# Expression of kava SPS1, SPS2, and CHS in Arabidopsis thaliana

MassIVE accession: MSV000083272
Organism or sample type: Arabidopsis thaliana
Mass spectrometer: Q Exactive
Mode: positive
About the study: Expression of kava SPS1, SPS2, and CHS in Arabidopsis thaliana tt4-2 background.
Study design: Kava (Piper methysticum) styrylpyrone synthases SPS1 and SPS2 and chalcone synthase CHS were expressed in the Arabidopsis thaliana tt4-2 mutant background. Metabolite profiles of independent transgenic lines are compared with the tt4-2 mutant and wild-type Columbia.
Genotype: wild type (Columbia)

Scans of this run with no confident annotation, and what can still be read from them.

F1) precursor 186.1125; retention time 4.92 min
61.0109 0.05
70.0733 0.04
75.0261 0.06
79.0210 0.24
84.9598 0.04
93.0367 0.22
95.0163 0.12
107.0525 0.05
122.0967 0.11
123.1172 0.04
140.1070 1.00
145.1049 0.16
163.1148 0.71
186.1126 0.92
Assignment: Ion C9H16NO3+, likely [M+H]+ of C9H15NO3; structure open.

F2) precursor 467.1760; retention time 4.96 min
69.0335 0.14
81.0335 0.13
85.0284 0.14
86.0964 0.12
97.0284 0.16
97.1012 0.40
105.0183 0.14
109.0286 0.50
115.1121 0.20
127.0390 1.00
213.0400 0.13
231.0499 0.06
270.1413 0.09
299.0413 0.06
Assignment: Fragments with one fitting formula: 127.0390 C6H7O3+, 115.1121 C7H15O+, 109.0286 C6H5O2+, 105.0183 C3H5O4+, 97.1012 C7H13+, 97.0284 C5H5O2+, 86.0964 C5H12N+, 85.0284 C4H5O2+, 81.0335 C5H5O+, 69.0335 C4H5O+. No confident formula. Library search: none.

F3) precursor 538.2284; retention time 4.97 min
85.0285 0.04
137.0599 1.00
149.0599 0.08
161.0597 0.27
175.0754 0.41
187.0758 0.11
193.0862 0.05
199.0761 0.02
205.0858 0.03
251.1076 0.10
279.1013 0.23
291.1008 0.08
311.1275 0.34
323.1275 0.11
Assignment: [M+NH4]+ of C26H32O11; a weak lead is COc1cc(C2Oc3c(OC)cc(C=CCO)cc3C2COC2OC(CO)C(O)C(O)C2O)ccc1O or something close to it. Confidence 0.51.
Peaks:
85.0285: C4H5O2+
137.0599: C8H9O2+
149.0599: C9H9O2+
161.0597: C10H9O2+
175.0754: C11H11O2+
187.0758: C12H11O2+
193.0862: C11H13O3+
251.1076: C17H15O2+
279.1013: C18H15O3+
291.1008: C19H15O3+
311.1275: C19H19O4+
Structure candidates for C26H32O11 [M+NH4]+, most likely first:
Dehydrodiconiferyl alcohol 4-O-beta-D-glucopyranoside, COc1cc(C2Oc3c(OC)cc(C=CCO)cc3C2CO)ccc1OC1OC(CO)C(O)C(O)C1O 0.30
COc1cc(C2Oc3c(OC)cc(C=CCO)cc3C2COC2OC(CO)C(O)C(O)C2O)ccc1O 0.05
COc1cc(C2Oc3c(OC)cc(C=CCOC4OC(CO)C(O)C(O)C4O)cc3C2CO)ccc1O 0.05
other 0.60

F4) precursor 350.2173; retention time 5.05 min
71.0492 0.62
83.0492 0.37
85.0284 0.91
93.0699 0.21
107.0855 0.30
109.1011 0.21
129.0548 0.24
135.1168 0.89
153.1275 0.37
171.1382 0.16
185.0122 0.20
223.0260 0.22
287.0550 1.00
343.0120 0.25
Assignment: Ion C16H32NO7+, likely [M+NH4]+ of C16H28O7; structure open. Confidence 0.73.
Peaks:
71.0492: C4H7O+
83.0492: C5H7O+
85.0284: C4H5O2+
93.0699: C7H9+
107.0855: C8H11+
109.1011: C8H13+
129.0548: C6H9O3+
135.1168: C10H15+
153.1275: C10H17O+
171.1382: C10H19O2+

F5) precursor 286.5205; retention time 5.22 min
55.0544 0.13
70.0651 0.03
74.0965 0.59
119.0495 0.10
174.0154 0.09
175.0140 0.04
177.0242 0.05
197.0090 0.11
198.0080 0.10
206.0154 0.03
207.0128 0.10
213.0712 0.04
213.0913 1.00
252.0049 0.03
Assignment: Fragments with one fitting formula: 74.0965 C4H12N+, 55.0544 C4H7+. No confident formula. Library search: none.

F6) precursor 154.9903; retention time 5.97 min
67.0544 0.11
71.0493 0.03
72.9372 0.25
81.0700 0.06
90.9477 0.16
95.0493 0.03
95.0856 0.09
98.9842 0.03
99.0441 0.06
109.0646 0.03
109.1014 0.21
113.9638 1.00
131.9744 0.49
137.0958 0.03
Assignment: Likely iron adduct ion: FeC4H7N2O+. Confidence 0.92.

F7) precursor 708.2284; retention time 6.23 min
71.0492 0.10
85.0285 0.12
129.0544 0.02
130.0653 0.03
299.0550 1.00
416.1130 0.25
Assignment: Ion formula probably C36H38NO14+. Confidence 0.70.
Peaks:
71.0492: C4H7O+
85.0285: C4H5O2+
299.0550: C16H11O6+
416.1130: C24H18NO6+

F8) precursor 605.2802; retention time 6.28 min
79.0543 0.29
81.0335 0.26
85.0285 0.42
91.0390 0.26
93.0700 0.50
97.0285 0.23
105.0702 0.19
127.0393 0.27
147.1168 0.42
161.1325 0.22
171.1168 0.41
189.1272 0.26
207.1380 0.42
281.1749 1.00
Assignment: Ion C28H45O14+, likely [M+H]+ of C28H44O14; structure open. Confidence 0.75.
Peaks:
79.0543: C6H7+
81.0335: C5H5O+
85.0285: C4H5O2+
91.0390: C3H7O3+
93.0700: C7H9+
97.0285: C5H5O2+
105.0702: C8H9+
127.0393: C6H7O3+
147.1168: C11H15+
161.1325: C12H17+
171.1168: C13H15+
189.1272: C13H17O+
207.1380: C13H19O2+
281.1749: C16H25O4+
